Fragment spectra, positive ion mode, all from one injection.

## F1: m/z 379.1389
53.0389 = 57 (C4H5+); 69.0332 = 51 (C4H5O+); 79.0539 = 53 (C6H7+);
105.0694 = 47 (C8H9+); 109.0654 = 77 (C7H9O+); 121.0630 = 35;
125.0579 = 47; 129.0697 = 72 (C10H9+); 143.0834 = 39;
161.0959 = 68 (C11H13O+); 169.0998 = 100; 171.0800 = 55 (C12H11O+);
203.0695 = 40 (C12H11O3+ (loss of C7H12O5)); 211.0786 = 42; 215.0163 = 53;
223.1099 = 38; 249.0920 = 60; 325.1065 = 44 (C19H17O5+ (loss of 3 H2O))
Result: Ion C19H23O8+, likely [M+H]+ of C19H22O8; structure open. (p = 0.80). RT = 2.6 min

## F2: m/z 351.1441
65.0390 = 41 (C5H5+); 83.0485 = 100 (C5H7O+); 85.0234 = 25;
105.0699 = 55 (C8H9+); 119.0491 = 35 (C8H7O+); 121.0254 = 22;
131.0846 = 44 (C10H11+); 135.0453 = 30; 145.1002 = 94 (C11H13+);
153.0539 = 20 (C8H9O3+ (loss of C10H14O4)); 155.0841 = 19; 159.0794 = 21 (C11H11O+ (loss of C7H12O6));
167.0843 = 71; 201.0864 = 19; 212.0852 = 35;
231.0970 = 30; 237.0797 = 25; 312.0412 = 18
Result: Best ion formula, uncertain: C18H23O7+. (p = 0.84). RT = 2.8 min

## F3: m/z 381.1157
109.0647 = 34 (C7H9O+); 131.0850 = 100 (C10H11+); 132.9394 = 22;
133.0621 = 57 (C7H10NaO+); 135.0447 = 34 (C8H7O2+); 135.0795 = 18 (C9H11O+);
147.0810 = 25 (C10H11O+); 149.0960 = 41 (C10H13O+); 151.0754 = 31 (C9H11O2+);
152.0617 = 17 (C12H8+•); 159.0789 = 26; 169.0993 = 35;
185.0958 = 23 (C13H13O+ (loss of C3H9NaO8)); 199.0746 = 23 (C13H11O2+ (loss of C3H11NaO7)); 201.0908 = 31 (C13H13O2+ (loss of C3H9NaO7));
219.0652 = 27 (C12H11O4+ (loss of C4H11NaO5)); 228.0727 = 20; 287.0883 = 96 (C14H16NaO5+ (loss of C2H6O4))
Result: Best ion formula, uncertain: C16H22NaO9+. (p = 0.71). RT = 2.8 min

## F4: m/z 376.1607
107.0484 = 37 (C7H7O+); 109.0646 = 67 (C7H9O+); 111.0427 = 35;
127.0384 = 39 (C6H7O3+); 133.1002 = 37 (C10H13+); 135.0440 = 34 (C8H7O2+);
137.0595 = 43 (C8H9O2+); 137.0956 = 34 (C9H13O+); 145.0502 = 95 (C6H9O4+);
147.0810 = 36 (C10H11O+); 151.1110 = 50 (C10H15O+); 161.0961 = 58 (C11H13O+);
165.0539 = 100 (C9H9O3+); 175.0758 = 57 (C11H11O2+); 181.1200 = 36;
189.0902 = 37 (C12H13O2+ (loss of C4H13NO7)); 199.0737 = 37; 207.1013 = 50 (C12H15O3+ (loss of C4H11NO6))
Result: Best ion formula, uncertain: C16H26NO9+. (p = 0.58). RT = 2.8 min

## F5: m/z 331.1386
69.0338 = 40 (C4H5O+); 79.0546 = 65 (C6H7+); 81.0694 = 37 (C6H9+);
91.0533 = 45 (C7H7+); 93.0696 = 49 (C7H9+); 99.0440 = 100 (C5H7O2+);
109.0650 = 64 (C7H9O+); 123.0800 = 50 (C8H11O+); 131.0863 = 41 (C10H11+);
133.0998 = 74; 137.0963 = 56 (C9H13O+ (loss of C6H10O7)); 148.0523 = 69 (C9H8O2+•);
159.0805 = 49 (C11H11O+ (loss of C4H12O7)); 161.0954 = 67 (C11H13O+ (loss of C4H10O7)); 163.1087 = 39;
165.0527 = 69; 179.1072 = 51 (C11H15O2+ (loss of C4H8O6)); 189.0904 = 67 (C12H13O2+ (loss of C3H10O6))
Result: Best ion formula, uncertain: C15H23O8+. (p = 0.88). RT = 2.8 min

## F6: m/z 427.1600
59.0505 = 43; 91.0536 = 38 (C7H7+); 92.0566 = 41;
95.0488 = 62 (C6H7O+); 111.0435 = 100 (C6H7O2+); 119.0852 = 67 (C9H11+);
125.0605 = 53 (C7H9O2+); 135.0438 = 42 (C8H7O2+); 155.0849 = 41 (C12H11+);
161.0930 = 52; 173.0596 = 38 (C11H9O2+); 173.0967 = 65 (C12H13O+);
185.0963 = 58 (C13H13O+); 201.0914 = 52 (C13H13O2+); 219.1029 = 41;
241.1204 = 43; 269.1191 = 50; 313.1059 = 39 (C18H17O5+ (loss of C2H10O5))
Result: Best ion formula, uncertain: C20H27O10+. (p = 0.87). RT = 2.9 min

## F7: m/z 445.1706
55.0175 = 52 (C3H3O+); 83.0489 = 39 (C5H7O+); 109.0658 = 83;
111.0439 = 62 (C6H7O2+); 115.0552 = 35; 123.0451 = 37;
149.0597 = 55 (C9H9O2+); 153.0553 = 74 (C8H9O3+); 159.0777 = 43;
172.0881 = 52 (C12H12O+•); 173.0584 = 55; 185.0275 = 35;
203.0693 = 100 (C12H11O3+); 214.0942 = 57; 220.9917 = 55 (C6H5O9+);
229.0484 = 47 (C13H9O4+); 231.0667 = 42; 267.1001 = 51
Result: Best ion formula, uncertain: C20H29O11+. Another ion of the same compound would help confirm this. (p = 0.81). RT = 2.9 min

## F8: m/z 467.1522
82.9793 = 6; 115.0532 = 15 (C9H7+); 127.0369 = 17 (C4H8NaO3+);
145.0873 = 7; 153.0188 = 100 (C7H5O4+); 153.0496 = 11;
159.1172 = 17 (C12H15+); 177.0565 = 14; 191.0701 = 25 (C11H11O3+);
209.1150 = 4; 221.0542 = 3; 243.0959 = 16;
251.0687 = 13; 359.1162 = 7; 387.1348 = 3;
405.1820 = 8; 449.1394 = 73; 467.1552 = 25 (C20H28NaO11+ (precursor))
Result: Best ion formula, uncertain: C20H28NaO11+. Another ion of the same compound would help confirm this. (p = 0.77). RT = 2.9 min

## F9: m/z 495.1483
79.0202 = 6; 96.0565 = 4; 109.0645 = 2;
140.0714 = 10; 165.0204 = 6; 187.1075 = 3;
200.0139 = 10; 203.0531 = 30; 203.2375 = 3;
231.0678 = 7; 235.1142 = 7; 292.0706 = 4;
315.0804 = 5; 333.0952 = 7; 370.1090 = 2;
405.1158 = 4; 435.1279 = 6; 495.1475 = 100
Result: Losses from the precursor: C2H4O2 to 435.1279, C6H10O5 to 333.0952. Low-mass fragments fit 109.0645 C7H9O+. No confident formula. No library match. RT = 2.9 min

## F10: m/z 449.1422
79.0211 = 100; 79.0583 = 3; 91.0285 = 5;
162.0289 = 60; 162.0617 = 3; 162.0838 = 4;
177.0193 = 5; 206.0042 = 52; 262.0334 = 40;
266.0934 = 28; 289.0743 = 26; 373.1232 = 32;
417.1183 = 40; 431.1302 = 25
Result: Best ion formula, uncertain: C20H26NaO10+. Another ion of the same compound would help confirm this. RT = 3.0 min

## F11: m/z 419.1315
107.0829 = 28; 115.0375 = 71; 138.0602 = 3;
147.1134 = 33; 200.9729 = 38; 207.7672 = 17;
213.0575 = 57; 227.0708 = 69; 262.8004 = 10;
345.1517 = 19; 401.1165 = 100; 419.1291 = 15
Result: Composition C19H24NaO9+; not identified further. Another ion of the same compound would help confirm this. RT = 3.1 min

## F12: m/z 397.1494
83.0494 = 100 (C5H7O+); 91.0538 = 35 (C7H7+); 95.0487 = 62 (C6H7O+);
105.0698 = 38 (C8H9+); 107.0846 = 43 (C8H11+); 119.0855 = 44 (C9H11+);
121.0627 = 35; 121.1011 = 70 (C9H13+); 129.0694 = 38 (C10H9+);
137.0577 = 27; 139.0384 = 55 (C7H7O3+); 147.0814 = 77;
149.0977 = 28; 163.0758 = 44 (C10H11O2+); 163.1121 = 31 (C11H15O+);
241.1221 = 50 (C16H17O2+ (loss of C3H8O7)); 251.1090 = 32; 269.1153 = 27
Result: Ion C19H25O9+, likely [M+H]+ of C19H24O9; structure open. (p = 0.70). RT = 3.1 min

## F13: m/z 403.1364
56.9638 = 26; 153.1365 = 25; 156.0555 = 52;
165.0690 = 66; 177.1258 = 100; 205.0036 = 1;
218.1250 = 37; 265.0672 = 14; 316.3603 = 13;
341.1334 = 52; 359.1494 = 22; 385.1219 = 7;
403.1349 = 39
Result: Best ion formula, uncertain: C19H24NaO8+. This scan alone may not settle the call. RT = 3.3 min

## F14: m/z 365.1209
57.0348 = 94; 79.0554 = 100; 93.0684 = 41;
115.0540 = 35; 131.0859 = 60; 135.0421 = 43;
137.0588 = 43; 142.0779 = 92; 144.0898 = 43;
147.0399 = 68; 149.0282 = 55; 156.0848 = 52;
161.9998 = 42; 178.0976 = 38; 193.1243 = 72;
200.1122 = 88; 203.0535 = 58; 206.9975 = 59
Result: Low-mass fragments fit 131.0859 C10H11+, 115.0540 C9H7+. No confident formula. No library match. RT = 3.3 min

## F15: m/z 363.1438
67.0533 = 76 (C5H7+); 79.0544 = 69 (C6H7+); 105.0340 = 95 (C7H5O+);
107.0860 = 71 (C8H11+); 109.0625 = 69; 121.1006 = 77 (C9H13+);
128.0613 = 68 (C10H8+•); 129.0688 = 77 (C10H9+); 135.0812 = 74 (C9H11O+);
137.0587 = 73 (C8H9O2+); 143.0838 = 72; 147.0804 = 95 (C10H11O+);
153.0706 = 73 (C12H9+); 166.0780 = 69 (C13H10+•); 167.0836 = 100;
169.1003 = 70 (C13H13+ (loss of C6H10O7)); 185.0954 = 94 (C13H13O+ (loss of C6H10O6)); 215.0706 = 65 (C13H11O3+ (loss of C6H12O4))
Result: Ion C19H23O7+, likely [M+H]+ of C19H22O7; structure open. (p = 0.75). RT = 3.4 min

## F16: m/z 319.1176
55.0172 = 46 (C3H3O+); 79.0541 = 87 (C6H7+); 81.0696 = 42 (C6H9+);
91.0547 = 59 (C7H7+); 97.0650 = 35 (C6H9O+); 103.0550 = 54 (C8H7+);
105.0700 = 41 (C8H9+); 115.0531 = 48; 117.0689 = 40 (C9H9+);
121.0649 = 49 (C8H9O+ (loss of C9H10O5)); 131.0487 = 59 (C9H7O+ (loss of C8H12O5)); 133.0651 = 51 (C9H9O+ (loss of C8H10O5));
141.0712 = 35; 143.0491 = 36 (C10H7O+ (loss of C7H12O5)); 143.0850 = 62 (C11H11+ (loss of C6H8O6));
166.0777 = 58 (C13H10+•); 167.0850 = 32 (C13H11+ (loss of C4H8O6)); 171.0443 = 100 (C11H7O2+ (loss of C6H12O4))
Result: Ion C17H19O6+, likely [M+H]+ of C17H18O6; structure open. (p = 0.86). RT = 3.8 min

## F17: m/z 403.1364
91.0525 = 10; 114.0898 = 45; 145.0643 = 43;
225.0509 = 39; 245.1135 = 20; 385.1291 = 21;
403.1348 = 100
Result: Best ion formula, uncertain: C19H24NaO8+. RT = 3.9 min

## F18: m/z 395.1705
55.0546 = 85 (C4H7+); 59.0483 = 48 (C3H7O+); 79.0552 = 47;
97.0638 = 59 (C6H9O+); 123.0808 = 45 (C8H11O+); 128.0618 = 48 (C10H8+•);
137.0955 = 45 (C9H13O+); 145.0650 = 73 (C10H9O+); 151.0749 = 45 (C9H11O2+);
169.1002 = 100 (C13H13+); 173.0954 = 51 (C12H13O+); 174.1030 = 55 (C12H14O+•);
191.0708 = 64 (C11H11O3+); 197.0980 = 49; 211.0746 = 48 (C14H11O2+ (loss of C6H16O6));
215.1048 = 80; 219.1007 = 97 (C13H15O3+ (loss of C7H12O5)); 253.1209 = 84
Result: Ion C20H27O8+, likely [M+H]+ of C20H26O8; structure open. (p = 0.72). RT = 4.0 min

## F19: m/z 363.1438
57.0327 = 35 (C3H5O+); 69.0328 = 31 (C4H5O+); 83.0491 = 27 (C5H7O+);
91.0556 = 50; 103.0533 = 29 (C8H7+); 105.0704 = 69 (C8H9+);
109.0655 = 29 (C7H9O+); 114.0912 = 34; 119.0864 = 31;
123.0424 = 45; 128.0612 = 100 (C10H8+•); 133.0643 = 32 (C9H9O+);
143.0839 = 32; 147.0805 = 28 (C10H11O+); 151.0388 = 35 (C8H7O3+);
153.0562 = 31; 157.1024 = 43; 173.0962 = 32 (C12H13O+ (loss of C7H10O6))
Result: Ion C19H23O7+, likely [M+H]+ of C19H22O7; structure open. (p = 0.84). RT = 4.1 min.
Chance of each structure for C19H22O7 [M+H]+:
- CC(CO)C1OC(=O)C=C2C3(C)CC4OC4C4(C)C(=O)OC(C34)C3OC213 (0.38)
- not listed (0.62)

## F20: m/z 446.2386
85.0654 = 15 (C5H9O+); 95.0491 = 23 (C6H7O+); 107.0476 = 18;
107.0839 = 52; 133.0996 = 18; 135.0806 = 34 (C9H11O+);
136.0829 = 15; 145.1004 = 100 (C11H13+); 161.0961 = 58 (C11H13O+);
175.1484 = 32 (C13H19+); 185.1309 = 15; 187.1496 = 32;
189.0897 = 25; 189.1281 = 18 (C13H17O+); 203.1436 = 54 (C14H19O+);
204.1451 = 15; 231.1393 = 15; 249.1485 = 34 (C15H21O3+ (loss of C6H15NO6))
Result: Ion C21H36NO9+, likely [M+NH4]+ of C21H32O9; structure open. (p = 0.85). RT = 4.2 min.
Chance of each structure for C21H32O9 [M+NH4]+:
- C=CC1(C)CC(O)C2C(C)C(=O)OC2C1C(C)=COC1OC(CO)C(O)C(O)C1O (0.04)
- C=C(C(=O)O)C1CC(OC2OC(CO)C(O)C(O)C2O)C(=C)C2CCC(C)(O)C2C1 (0.03)
- CC1=CCC(OC2OC(CO)C(O)C(O)C2O)C(C)=CC2OC(=O)C(C)C2CC1O (0.03)
- not listed (0.90)

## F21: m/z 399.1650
83.0494 = 62 (C5H7O+); 93.0699 = 26 (C7H9+); 95.0496 = 20 (C6H7O+);
97.0289 = 41 (C5H5O2+); 97.0641 = 35 (C6H9O+); 107.0474 = 15;
109.0651 = 41 (C7H9O+); 109.1014 = 36 (C8H13+); 111.0430 = 15 (C6H7O2+);
121.0281 = 19 (C7H5O2+); 123.0446 = 20 (C7H7O2+); 123.1165 = 35 (C9H15+);
129.0696 = 15 (C10H9+); 139.0386 = 100 (C7H7O3+); 147.0814 = 18;
151.1117 = 25 (C10H15O+); 177.1262 = 16 (C12H17O+); 235.1055 = 16
Result: Best ion formula, uncertain: C19H27O9+. (p = 0.83). RT = 4.2 min

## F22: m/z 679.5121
96.0805 = 4 (C6H10N+); 114.0912 = 6 (C6H12NO+); 209.1636 = 10;
226.1918 = 3 (C12H24N3O+); 228.1606 = 4; 322.2484 = 11 (C18H32N3O2+);
339.2755 = 3 (C18H35N4O2+); 341.2433 = 4; 434.3489 = 2 (C24H44N5O2+);
435.3337 = 9; 452.3598 = 2; 454.3262 = 2;
548.4174 = 13 (C30H54N5O4+ (loss of C6H13NO2)); 549.4183 = 2; 566.4246 = 7;
661.5007 = 59 (C36H65N6O5+ (loss of H2O)); 662.5034 = 7; 679.5115 = 100 (C36H67N6O6+ (precursor))
Result: Tentatively O=C1CCCCCNC(=O)CCCCCNC(=O)CCCCCNC(=O)CCCCCNC(=O)CCCCCNC(=O)CCCCCN1 (C36H66N6O6, [M+H]+). Class: Lactams. (p = 0.60). RT = 4.3 min.
Chance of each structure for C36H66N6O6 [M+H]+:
- O=C1CCCCCNC(=O)CCCCCNC(=O)CCCCCNC(=O)CCCCCNC(=O)CCCCCNC(=O)CCCCCN1 (0.60)
- not listed (0.40)

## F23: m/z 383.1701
69.0695 = 17 (C5H9+); 81.0697 = 16 (C6H9+); 83.0490 = 15 (C5H7O+);
97.0644 = 35 (C6H9O+); 105.0701 = 21 (C8H9+); 107.0854 = 20 (C8H11+);
109.0649 = 32 (C7H9O+); 114.0909 = 100; 121.0644 = 14 (C8H9O+);
131.0850 = 14 (C10H11+); 135.0437 = 19 (C8H7O2+); 145.0642 = 22 (C10H9O+);
147.0810 = 19 (C10H11O+); 159.0803 = 15 (C11H11O+); 159.1166 = 16 (C12H15+);
205.1232 = 19; 209.1653 = 18; 215.1060 = 22 (C14H15O2+ (loss of C5H12O6))
Result: Ion C19H27O8+, likely [M+H]+ of C19H26O8; structure open. (p = 0.78). RT = 4.4 min

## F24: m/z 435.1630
79.0215 = 54; 81.0680 = 18; 115.0951 = 21;
178.0971 = 34; 215.0624 = 53; 215.1037 = 68 (C12H16NaO2+);
221.0104 = 19; 227.1758 = 25; 243.0988 = 29 (C13H16NaO3+ (loss of C7H12O6));
257.1189 = 19; 273.0729 = 74 (C13H14NaO5+ (loss of C7H14O4)); 311.1609 = 23 (C18H24NaO3+ (loss of C2H4O6));
329.1369 = 11 (C19H21O5+ (loss of CH7NaO4)); 356.1559 = 24; 373.1244 = 16 (C18H22NaO7+ (loss of C2H6O2));
417.1600 = 14; 418.1495 = 11; 435.1638 = 100 (C20H28NaO9+ (precursor))
Result: Best ion formula, uncertain: C20H28NaO9+. Another ion of the same compound would help confirm this. (p = 0.82). RT = 4.4 min

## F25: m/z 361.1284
67.0182 = 35 (C4H3O+); 69.0335 = 48 (C4H5O+); 79.0540 = 33 (C6H7+);
91.0532 = 88 (C7H7+); 95.0123 = 32 (C5H3O2+); 105.0702 = 100 (C8H9+);
109.0651 = 32 (C7H9O+); 113.0225 = 57 (C5H5O3+); 129.0693 = 41 (C10H9+);
131.0845 = 35 (C10H11+); 135.0451 = 36; 141.0689 = 43 (C11H9+);
142.0772 = 65 (C11H10+•); 155.0862 = 32 (C12H11+); 157.1004 = 79 (C12H13+);
167.0835 = 36; 170.1087 = 34 (C13H14+•); 180.0919 = 37
Result: Ion C19H21O7+, likely [M+H]+ of C19H20O7; structure open. (p = 0.84). RT = 4.7 min

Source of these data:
Organism or sample type: Austrobuxus carunculatus
Study design: Ethyl acetate extract of Austrobuxus carunculatus fruit was analysed by data-dependent LC-MS/MS in positive ionisation mode for natural product profiling. No comparison groups are defined.
Preparation in this study: Fruit extracted with ethyl acetate; Agilent 6540 Q-TOF LC-MS/MS, DDA, positive ionisation.
Extract: ethyl acetate
Method: Agilent 6540 Q-TOF, DDA, positive mode
Material: fruit
Study: Austrobuxus carunculatus submission
